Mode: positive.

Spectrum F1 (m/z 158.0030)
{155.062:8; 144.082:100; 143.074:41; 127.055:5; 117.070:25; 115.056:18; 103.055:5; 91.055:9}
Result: No annotation. RT 1.2 min.

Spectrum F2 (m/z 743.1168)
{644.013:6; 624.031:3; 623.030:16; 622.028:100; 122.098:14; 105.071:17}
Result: By mass alone: 122.098 C8H12N+, 105.071 C8H9+. RT 0.7 min.

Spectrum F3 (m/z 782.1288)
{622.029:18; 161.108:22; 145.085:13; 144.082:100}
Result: By mass alone: 161.108 C10H13N2+, 144.082 C10H10N+. RT 1.2 min.

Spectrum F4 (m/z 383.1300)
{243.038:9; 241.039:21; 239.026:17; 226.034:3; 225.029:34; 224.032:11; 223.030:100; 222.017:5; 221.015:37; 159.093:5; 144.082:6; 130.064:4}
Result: By mass alone: 159.093 C10H11N2+, 144.082 C10H10N+. RT 1.2 min.

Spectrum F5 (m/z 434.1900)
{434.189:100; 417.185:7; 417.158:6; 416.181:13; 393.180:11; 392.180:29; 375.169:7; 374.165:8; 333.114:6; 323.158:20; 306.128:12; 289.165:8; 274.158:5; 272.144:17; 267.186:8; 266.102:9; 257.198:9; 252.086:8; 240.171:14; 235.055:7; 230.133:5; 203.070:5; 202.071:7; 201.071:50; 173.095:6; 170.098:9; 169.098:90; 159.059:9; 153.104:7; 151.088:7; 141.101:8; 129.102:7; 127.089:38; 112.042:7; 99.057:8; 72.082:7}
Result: Likely formula C17H31N5O4S2 ([M+H]+, ion C17H32N5O4S2+). RT 0.4 min.
Fragment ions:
  72.082: C4H10N+
  151.088: C8H11N2O+
  153.104: C8H13N2O+
  159.059: C6H11N2OS+
  169.098: C8H13N2O2+
  170.098: C12H12N+
  230.133: C10H20N3OS+
  235.055: C11H11N2O2S+
  267.186: C10H27N4O2S+
  272.144: C12H22N3O2S+
  274.158: C15H20N3O2+
  306.128: C15H20N3O2S+
  323.158: C12H27N4O2S2+
  392.180: C15H30N5O3S2+ loss of C2H2O
  416.181: C17H30N5O3S2+ loss of H2O
  434.189: C17H32N5O4S2+ precursor

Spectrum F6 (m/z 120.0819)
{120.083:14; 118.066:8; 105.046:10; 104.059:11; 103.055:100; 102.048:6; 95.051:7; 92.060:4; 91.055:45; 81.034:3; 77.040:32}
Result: Losses from the precursor: NH3 to 103.055. By mass alone: 118.066 C8H8N+, 103.055 C8H7+, 91.055 C7H7+. Commonly read as 91.055 (benzyl or tropylium), though other structures fit. RT 0.5 min.

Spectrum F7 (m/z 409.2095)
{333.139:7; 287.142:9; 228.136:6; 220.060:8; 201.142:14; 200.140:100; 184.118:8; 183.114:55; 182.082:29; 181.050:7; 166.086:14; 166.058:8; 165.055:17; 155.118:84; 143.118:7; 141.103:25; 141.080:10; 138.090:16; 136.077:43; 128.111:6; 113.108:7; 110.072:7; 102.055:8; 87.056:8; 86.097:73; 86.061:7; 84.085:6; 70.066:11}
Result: Tentatively Asn-Leu-Tyr, CC(C)CC(NC(=O)C(N)CC(N)=O)C(=O)NC(Cc1ccc(O)cc1)C(=O)O or a related isomer (C19H28N4O6, [M+H]+). Likely class: Polypeptides. RT 2.5 min.
Ranked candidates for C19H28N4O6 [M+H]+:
  Asn-Leu-Tyr, CC(C)CC(NC(=O)C(N)CC(N)=O)C(=O)NC(Cc1ccc(O)cc1)C(=O)O: 0.42
  Asn-Ile-Tyr, CCC(C)C(NC(=O)C(N)CC(N)=O)C(=O)NC(Cc1ccc(O)cc1)C(=O)O: 0.10
  not listed: 0.48
Fragment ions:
  70.066: C4H8N+
  86.061: C4H8NO+
  86.097: C5H12N+
  87.056: C3H7N2O+
  102.055: C4H8NO2+
  110.072: C5H8N3+
  113.108: C6H13N2+
  136.077: C8H10NO+
  141.103: C7H13N2O+
  155.118: C8H15N2O+
  165.055: C9H9O3+
  166.086: C7H10N4O+•
  182.082: C9H12NO3+
  183.114: C9H15N2O2+
  200.140: C9H18N3O2+
  228.136: C10H18N3O3+
  287.142: C16H19N2O3+

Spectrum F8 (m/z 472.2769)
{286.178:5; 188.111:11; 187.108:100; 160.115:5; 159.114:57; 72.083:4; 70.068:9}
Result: Tentative composition C21H38N5O7+. RT 2.4 min.
Fragment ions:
  159.114: C7H15N2O2+
  286.178: C13H24N3O4+

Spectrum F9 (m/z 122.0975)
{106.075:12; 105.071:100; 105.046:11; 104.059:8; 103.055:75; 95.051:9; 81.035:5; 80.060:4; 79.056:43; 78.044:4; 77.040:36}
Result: Losses from the precursor: NH3 to 105.071, C2H7N to 77.040. By mass alone: 105.071 C8H9+. RT 0.7 min.

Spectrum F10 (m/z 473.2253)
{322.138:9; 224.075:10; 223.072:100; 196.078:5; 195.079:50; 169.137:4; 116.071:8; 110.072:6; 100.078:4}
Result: Tentative composition C20H33N4O9+. Another ion of the same compound would help confirm this. RT 0.9 min.
Fragment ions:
  110.072: C5H8N3+
  116.071: C5H10NO2+
  195.079: C9H11N2O3+
  196.078: C13H10NO+
  223.072: C10H11N2O4+

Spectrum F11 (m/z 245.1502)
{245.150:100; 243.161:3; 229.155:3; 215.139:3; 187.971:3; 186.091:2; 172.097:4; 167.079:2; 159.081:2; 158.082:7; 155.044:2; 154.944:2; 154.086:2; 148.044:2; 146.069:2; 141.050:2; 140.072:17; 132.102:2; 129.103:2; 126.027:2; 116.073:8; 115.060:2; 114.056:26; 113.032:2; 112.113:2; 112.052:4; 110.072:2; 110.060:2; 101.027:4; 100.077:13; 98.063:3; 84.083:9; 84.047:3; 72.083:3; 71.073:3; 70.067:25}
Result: Composition C11H21N2O4+; not identified further. This scan alone may not settle the call. RT 0.3 min.
Fragment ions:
  100.077: C5H10NO+
  112.113: C7H14N+
  114.056: C5H8NO2+
  129.103: C6H13N2O+
  132.102: C6H14NO2+
  140.072: C7H10NO2+
  154.086: C8H12NO2+ loss of C3H9NO2
  158.082: C7H12NO3+ loss of C4H9NO
  172.097: C8H14NO3+ loss of C3H7NO
  245.150: C11H21N2O4+ precursor

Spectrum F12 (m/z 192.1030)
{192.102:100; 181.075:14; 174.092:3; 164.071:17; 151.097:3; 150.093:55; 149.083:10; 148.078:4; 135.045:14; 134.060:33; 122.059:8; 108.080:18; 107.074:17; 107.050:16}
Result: Tentative composition C11H14NO2+. This scan alone may not settle the call. RT 2.4 min.
Fragment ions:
  107.050: C7H7O+ loss of C4H7NO
  107.074: C7H9N+•
  134.060: C8H8NO+ loss of C3H6O
  135.045: C8H7O2+ loss of C3H7N
  150.093: C9H12NO+ loss of C2H2O
  164.071: C9H10NO2+ loss of C2H4
  174.092: C11H12NO+ loss of H2O
  192.102: C11H14NO2+ precursor

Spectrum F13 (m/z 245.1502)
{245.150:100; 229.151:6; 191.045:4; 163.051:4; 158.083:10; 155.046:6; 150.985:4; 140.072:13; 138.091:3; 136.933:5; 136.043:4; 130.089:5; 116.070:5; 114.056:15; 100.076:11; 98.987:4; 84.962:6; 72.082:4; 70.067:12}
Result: Likely formula C11H20N2O4 ([M+H]+, ion C11H21N2O4+). RT 0.3 min.
Ranked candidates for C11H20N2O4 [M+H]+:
  CC(=O)NC1COC(CN2CCOCC2)C1O: 0.05
  CC1(OCC(=O)N2CCOCC2CO)CNC1: 0.05
  not listed: 0.90
Fragment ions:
  70.067: C4H8N+
  100.076: C5H10NO+
  114.056: C5H8NO2+
  140.072: C7H10NO2+
  158.083: C7H12NO3+ loss of C4H9NO
  245.150: C11H21N2O4+ precursor

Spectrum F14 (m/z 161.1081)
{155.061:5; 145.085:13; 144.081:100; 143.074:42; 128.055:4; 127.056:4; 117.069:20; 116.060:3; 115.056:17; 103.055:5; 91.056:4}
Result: Likely Tryptamine, NCCc1c[nH]c2ccccc12 (C10H12N2, [M+H]+). Likely class: Indoles and derivatives. RT 1.2 min.
Ranked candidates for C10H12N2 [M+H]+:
  Tryptamine, NCCc1c[nH]c2ccccc12: 0.83
  not listed: 0.17
Fragment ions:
  91.056: C7H7+ loss of C3H6N2
  103.055: C8H7+ loss of C2H6N2
  115.056: C9H7+ loss of CH6N2
  143.074: C10H9N+•
  144.081: C10H10N+ loss of NH3

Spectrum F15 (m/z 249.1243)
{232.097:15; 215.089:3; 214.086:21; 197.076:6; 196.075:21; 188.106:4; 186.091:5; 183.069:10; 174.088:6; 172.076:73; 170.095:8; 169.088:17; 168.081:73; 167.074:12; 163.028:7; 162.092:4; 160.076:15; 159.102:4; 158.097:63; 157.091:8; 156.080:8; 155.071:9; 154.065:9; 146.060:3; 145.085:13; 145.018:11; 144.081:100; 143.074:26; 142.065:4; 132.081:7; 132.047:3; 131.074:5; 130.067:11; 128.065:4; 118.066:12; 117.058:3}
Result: Likely formula C13H16N2O3 ([M+H]+, ion C13H17N2O3+). RT 1.1 min.
Ranked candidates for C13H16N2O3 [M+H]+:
  2-amino-3-[2-(2-hydroxyethyl)-1H-indol-3-yl]propanoic acid, NC(Cc1c(CCO)[nH]c2ccccc12)C(=O)O: 0.26
  NC(CC12COCC1Nc1ccccc12)C(=O)O: 0.06
  NC(CC12CCOC1Nc1ccccc12)C(=O)O: 0.04
  NC(CC12OCCC1Nc1ccccc12)C(=O)O: 0.04
  not listed: 0.60
Fragment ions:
  118.066: C8H8N+
  130.067: C9H8N+
  132.081: C9H10N+
  143.074: C10H9N+•
  144.081: C10H10N+
  155.071: C8H11O3+ loss of C5H6N2
  158.097: C11H12N+ loss of C2H5NO3
  160.076: C10H10NO+ loss of C3H7NO2
  167.074: C12H9N+•
  168.081: C12H10N+ loss of CH7NO3
  169.088: C9H13O3+ loss of C4H4N2
  183.069: C12H9NO+•

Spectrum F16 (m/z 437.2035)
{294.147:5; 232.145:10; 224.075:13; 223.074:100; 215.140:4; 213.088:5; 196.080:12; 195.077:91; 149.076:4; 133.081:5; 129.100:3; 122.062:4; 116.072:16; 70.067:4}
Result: Tentative composition C20H29N4O7+. RT 2.5 min.
Fragment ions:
  116.072: C5H10NO2+
  195.077: C9H11N2O3+
  213.088: C9H13N2O4+
  223.074: C10H11N2O4+
  232.145: C13H18N3O+
  294.147: C14H20N3O4+

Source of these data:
Source: Acinonyx jubatus
MS platform: maXis
Study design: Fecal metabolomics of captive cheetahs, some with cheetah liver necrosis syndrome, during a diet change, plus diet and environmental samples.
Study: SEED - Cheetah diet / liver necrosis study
